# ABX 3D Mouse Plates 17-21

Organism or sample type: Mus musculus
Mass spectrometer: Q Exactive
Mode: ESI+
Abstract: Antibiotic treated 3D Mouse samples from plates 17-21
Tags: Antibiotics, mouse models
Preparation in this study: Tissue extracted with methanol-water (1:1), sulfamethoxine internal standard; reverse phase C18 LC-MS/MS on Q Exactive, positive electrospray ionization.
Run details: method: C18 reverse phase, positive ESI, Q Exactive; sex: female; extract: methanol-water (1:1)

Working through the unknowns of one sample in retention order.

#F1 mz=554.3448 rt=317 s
184.0733 (100, C5H15NO4P+), 104.1069 (44, C5H14NO+), 86.0964 (13, C5H12N+), 124.9998 (3)
-> Likely formula C26H52NO9P ([M+H]+, ion C26H53NO9P+). Class: Glycerophospholipids.
Ranked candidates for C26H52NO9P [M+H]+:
- CC(=O)OC(COCCCCCCCCCCCCCCCC(=O)O)COP(=O)([O-])OCC[N+](C)(C)C: 0.09
- other: 0.91

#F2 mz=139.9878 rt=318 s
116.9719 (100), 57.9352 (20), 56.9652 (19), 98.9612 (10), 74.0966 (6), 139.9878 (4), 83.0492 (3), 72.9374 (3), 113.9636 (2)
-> Likely inorganic or metal-containing ion.

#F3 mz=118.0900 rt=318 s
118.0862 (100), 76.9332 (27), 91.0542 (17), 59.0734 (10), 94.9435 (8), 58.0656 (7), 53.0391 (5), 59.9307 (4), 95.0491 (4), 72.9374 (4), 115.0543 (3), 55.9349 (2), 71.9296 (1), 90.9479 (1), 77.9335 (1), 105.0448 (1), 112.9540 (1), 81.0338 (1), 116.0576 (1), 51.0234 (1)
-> Unassigned.

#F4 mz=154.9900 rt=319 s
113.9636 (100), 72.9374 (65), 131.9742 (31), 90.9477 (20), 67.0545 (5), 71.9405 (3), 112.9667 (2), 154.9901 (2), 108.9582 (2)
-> Likely inorganic or metal-containing ion.

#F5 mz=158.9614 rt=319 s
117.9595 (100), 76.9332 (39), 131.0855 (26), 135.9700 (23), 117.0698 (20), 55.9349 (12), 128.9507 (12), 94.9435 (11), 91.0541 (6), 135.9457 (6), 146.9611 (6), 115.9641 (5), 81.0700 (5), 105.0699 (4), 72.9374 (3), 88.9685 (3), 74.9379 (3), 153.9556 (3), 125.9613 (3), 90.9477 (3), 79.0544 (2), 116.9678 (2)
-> Likely inorganic or metal-containing ion.

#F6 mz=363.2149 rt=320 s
363.2144 (100, C19H32NaO5+ (precursor)), 275.1615 (14, C15H24NaO3+ loss of C4H8O2), 239.1252 (14, C11H20NaO4+), 101.0599 (4, C5H9O2+), 71.0858 (4, C5H11+), 345.2060 (4), 129.0545 (3, C6H9O3+), 99.0804 (3, C6H11O+), 107.0490 (2, C7H7O+), 121.0646 (2, C8H9O+), 331.1914 (2), 313.1792 (2), 105.0697 (2, C8H9+), 151.1115 (2, C10H15O+), 67.0545 (2, C5H7+), 79.0543 (2, C6H7+), 81.0699 (2, C6H9+), 93.0699 (2, C7H9+), 91.0541 (2, C7H7+), 95.0491 (2, C6H7O+), 159.0811 (2, C11H11O+), 149.0597 (2, C9H9O2+)
-> Best ion formula, uncertain: C19H32NaO5+. This scan alone may not settle the call.

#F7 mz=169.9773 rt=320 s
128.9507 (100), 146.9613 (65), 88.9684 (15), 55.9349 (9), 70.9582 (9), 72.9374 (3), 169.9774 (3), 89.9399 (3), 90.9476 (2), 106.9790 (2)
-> Likely inorganic or metal-containing ion.

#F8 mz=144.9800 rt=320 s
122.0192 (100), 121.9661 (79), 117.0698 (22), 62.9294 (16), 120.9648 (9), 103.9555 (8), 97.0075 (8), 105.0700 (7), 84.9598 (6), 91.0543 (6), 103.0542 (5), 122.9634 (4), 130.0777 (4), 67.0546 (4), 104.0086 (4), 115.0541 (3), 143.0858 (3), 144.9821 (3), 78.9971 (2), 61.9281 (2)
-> Likely inorganic or metal-containing ion.

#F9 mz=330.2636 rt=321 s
189.1117 (100, C9H17O4+), 125.0962 (98, C8H13O+), 299.1989 (89), 97.1011 (66, C7H13+), 71.0859 (61, C5H11+), 277.2168 (55, C18H29O2+ loss of 2 H2O + NH3), 271.2067 (51), 55.0549 (40, C4H7+), 81.0703 (38, C6H9+), 173.0965 (37, C12H13O+), 67.0548 (37, C5H7+), 135.0809 (35, C9H11O+), 183.1170 (35), 131.0862 (34, C10H11+), 169.1021 (34, C13H13+), 147.0808 (33, C10H11O+), 95.0859 (33, C7H11+), 143.0861 (32, C11H11+), 105.0700 (20, C8H9+), 145.1014 (20, C11H13+), 253.1949 (19), 187.1124 (18)
-> [M+NH4]+ of C18H32O4; best candidate, uncertain: 9-[(Z)-non-2-enoxy]-9-oxononanoic acid, CCCCCCC=CCOC(=O)CCCCCCCC(=O)O.
Ranked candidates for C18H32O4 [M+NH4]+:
- 9-[(Z)-non-2-enoxy]-9-oxononanoic acid, CCCCCCC=CCOC(=O)CCCCCCCC(=O)O: 0.56
- other: 0.44

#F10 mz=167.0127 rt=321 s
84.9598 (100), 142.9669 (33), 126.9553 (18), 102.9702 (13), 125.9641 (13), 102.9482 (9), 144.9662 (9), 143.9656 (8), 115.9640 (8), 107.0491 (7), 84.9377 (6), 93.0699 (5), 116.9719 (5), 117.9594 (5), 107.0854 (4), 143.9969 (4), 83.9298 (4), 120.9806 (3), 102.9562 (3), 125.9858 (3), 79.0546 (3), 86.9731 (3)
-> Likely inorganic or metal-containing ion.

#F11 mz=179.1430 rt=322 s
56.9652 (100), 179.1428 (55, C12H19O+ (precursor)), 97.9913 (44), 69.0702 (31, C5H9+), 81.0700 (29, C6H9+ loss of C6H10O), 155.9747 (28), 119.0856 (27, C9H11+ loss of C3H8O), 95.0854 (21, C7H11+ loss of C5H8O), 156.9691 (19), 91.0541 (18, C7H7+ loss of C5H12O), 161.1325 (17, C12H17+ loss of H2O), 67.0546 (17, C5H7+), 116.0018 (16), 133.1010 (16, C10H13+ loss of C2H6O), 105.0700 (15, C8H9+ loss of C4H10O), 79.0544 (14, C6H7+), 81.0338 (14, C5H5O+ loss of C7H14), 93.0696 (13, C7H9+ loss of C5H10O), 113.9639 (13), 95.0491 (12, C6H7O+ loss of C6H12), 72.9374 (12), 116.9717 (12)
-> Ion formula C12H19O+; adduct and structure open.
Ranked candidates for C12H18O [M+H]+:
- 2-cyclohexylidenecyclohexan-1-one, O=C1CCCCC1=C1CCCCC1: 0.38
- dodeca-2,4,6-trienal, CCCCCC=CC=CC=CC=O: 0.05
- other: 0.57

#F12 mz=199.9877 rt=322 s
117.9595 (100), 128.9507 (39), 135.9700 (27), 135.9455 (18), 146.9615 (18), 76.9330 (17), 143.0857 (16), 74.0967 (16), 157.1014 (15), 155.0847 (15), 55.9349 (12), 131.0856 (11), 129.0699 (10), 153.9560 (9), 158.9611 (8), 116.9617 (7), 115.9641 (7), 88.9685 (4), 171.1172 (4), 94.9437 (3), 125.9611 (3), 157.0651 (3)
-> Likely inorganic or metal-containing ion.

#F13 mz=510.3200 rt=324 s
184.0733 (100, C5H15NO4P+), 104.1069 (91, C5H14NO+), 86.0965 (23, C5H12N+), 510.3192 (10, C24H49NO8P+ (precursor)), 124.9997 (7, C2H6O4P+), 60.0812 (6, C3H10N+)
-> A weak lead: LPC 16:1;O, C24H48NO8P, [M+H]+.

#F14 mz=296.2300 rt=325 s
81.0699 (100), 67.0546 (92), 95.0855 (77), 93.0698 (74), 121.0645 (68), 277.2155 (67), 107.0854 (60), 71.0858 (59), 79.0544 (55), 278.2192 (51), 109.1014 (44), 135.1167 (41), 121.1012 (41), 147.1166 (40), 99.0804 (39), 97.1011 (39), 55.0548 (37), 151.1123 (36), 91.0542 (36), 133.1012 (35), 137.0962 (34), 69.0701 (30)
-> A weak lead: FA 18:3;O, C18H30O3, [M+H]+. The selected precursor is its M+1 isotope peak.

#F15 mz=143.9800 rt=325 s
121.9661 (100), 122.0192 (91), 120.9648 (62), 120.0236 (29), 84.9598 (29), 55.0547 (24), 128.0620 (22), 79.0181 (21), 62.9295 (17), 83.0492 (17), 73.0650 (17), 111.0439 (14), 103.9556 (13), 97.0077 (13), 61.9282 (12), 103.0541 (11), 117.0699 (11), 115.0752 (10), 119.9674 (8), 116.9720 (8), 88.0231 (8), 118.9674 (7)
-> Likely inorganic or metal-containing ion.

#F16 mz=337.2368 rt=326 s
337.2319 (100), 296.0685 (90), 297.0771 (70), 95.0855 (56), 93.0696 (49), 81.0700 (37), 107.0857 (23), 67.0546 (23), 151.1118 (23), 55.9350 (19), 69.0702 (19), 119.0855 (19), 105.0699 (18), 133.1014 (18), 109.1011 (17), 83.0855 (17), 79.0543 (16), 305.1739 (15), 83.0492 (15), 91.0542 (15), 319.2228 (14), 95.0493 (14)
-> By mass alone: 151.1118 C10H15O+, 133.1014 C10H13+, 119.0855 C9H11+, 109.1011 C8H13+, 107.0857 C8H11+, 105.0699 C8H9+, 95.0855 C7H11+, 95.0493 C6H7O+, 93.0696 C7H9+, 91.0542 C7H7+, 83.0855 C6H11+, 83.0492 C5H7O+, 81.0700 C6H9+, 79.0543 C6H7+, 69.0702 C5H9+, 67.0546 C5H7+.

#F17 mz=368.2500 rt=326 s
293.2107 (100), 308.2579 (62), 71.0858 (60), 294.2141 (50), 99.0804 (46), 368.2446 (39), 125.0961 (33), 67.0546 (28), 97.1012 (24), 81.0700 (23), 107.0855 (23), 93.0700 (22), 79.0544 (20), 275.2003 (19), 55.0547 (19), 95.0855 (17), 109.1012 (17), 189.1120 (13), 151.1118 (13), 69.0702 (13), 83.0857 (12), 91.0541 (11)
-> By mass alone: 151.1118 C10H15O+, 125.0961 C8H13O+, 109.1012 C8H13+, 107.0855 C8H11+, 99.0804 C6H11O+, 97.1012 C7H13+, 95.0855 C7H11+, 93.0700 C7H9+, 91.0541 C7H7+, 83.0857 C6H11+, 81.0700 C6H9+, 79.0544 C6H7+, 71.0858 C5H11+, 69.0702 C5H9+, 67.0546 C5H7+, 55.0547 C4H7+.

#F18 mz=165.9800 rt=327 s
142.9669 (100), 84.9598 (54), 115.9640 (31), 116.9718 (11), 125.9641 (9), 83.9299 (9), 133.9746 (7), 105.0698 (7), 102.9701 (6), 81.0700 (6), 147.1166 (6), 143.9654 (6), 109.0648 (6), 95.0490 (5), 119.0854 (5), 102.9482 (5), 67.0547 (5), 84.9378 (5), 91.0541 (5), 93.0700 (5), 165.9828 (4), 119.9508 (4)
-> Likely inorganic or metal-containing ion.

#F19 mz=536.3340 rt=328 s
184.0733 (100, C5H15NO4P+), 104.1069 (64, C5H14NO+), 86.0965 (19, C5H12N+), 124.9998 (7, C2H6O4P+), 536.3339 (6, C26H51NO8P+ (precursor)), 60.0812 (5, C3H10N+), 185.0767 (4)
-> A weak lead: LPC 18:2;O, C26H50NO8P, [M+H]+.

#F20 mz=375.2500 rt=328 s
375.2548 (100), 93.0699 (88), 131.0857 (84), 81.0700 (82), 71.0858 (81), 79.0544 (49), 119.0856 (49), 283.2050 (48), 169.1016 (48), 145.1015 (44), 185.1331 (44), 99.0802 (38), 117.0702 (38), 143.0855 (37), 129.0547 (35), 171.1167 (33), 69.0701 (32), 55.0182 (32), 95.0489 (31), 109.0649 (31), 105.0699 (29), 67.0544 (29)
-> Tentative formulas, best first: C21H36NaO4+ (score 0.12, explains 100%). By mass alone: 171.1167 C13H15+, 169.1016 C13H13+, 145.1015 C11H13+, 143.0855 C11H11+, 131.0857 C10H11+, 129.0547 C6H9O3+, 119.0856 C9H11+, 117.0702 C9H9+, 109.0649 C7H9O+, 105.0699 C8H9+, 99.0802 C6H11O+, 95.0489 C6H7O+, 93.0699 C7H9+, 81.0700 C6H9+, 79.0544 C6H7+, 71.0858 C5H11+, 69.0701 C5H9+, 67.0544 C5H7+, 55.0182 C3H3O+.

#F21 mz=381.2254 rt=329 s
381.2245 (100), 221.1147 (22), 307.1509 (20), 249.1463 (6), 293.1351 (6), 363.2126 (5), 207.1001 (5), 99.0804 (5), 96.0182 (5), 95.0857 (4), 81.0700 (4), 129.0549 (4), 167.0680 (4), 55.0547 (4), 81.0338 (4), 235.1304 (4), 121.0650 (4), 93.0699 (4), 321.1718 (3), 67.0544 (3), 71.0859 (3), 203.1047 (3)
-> By mass alone: 129.0549 C6H9O3+, 121.0650 C8H9O+, 99.0804 C6H11O+, 95.0857 C7H11+, 93.0699 C7H9+, 81.0700 C6H9+, 81.0338 C5H5O+, 71.0859 C5H11+, 67.0544 C5H7+, 55.0547 C4H7+.

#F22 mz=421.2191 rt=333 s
277.1042 (100, C13H18NaO5+), 247.1300 (32, C13H20NaO3+), 183.0627 (24, C7H12NaO4+), 197.0783 (23, C8H14NaO4+), 291.1191 (18, C14H20NaO5+), 261.1458 (16, C14H22NaO3+), 153.0522 (13, C6H10NaO3+), 219.0997 (12, C11H16NaO3+), 95.0101 (11, C3H4NaO2+), 163.0366 (11, C7H8NaO3+), 209.0791 (11, C9H14NaO4+), 99.0442 (5, C5H7O2+), 389.2298 (4), 231.1362 (3), 407.6570 (3), 121.9157 (3), 391.3651 (3), 55.9349 (2), 126.9150 (2), 94.9367 (2)
-> Best ion formula, uncertain: C21H34NaO7+.
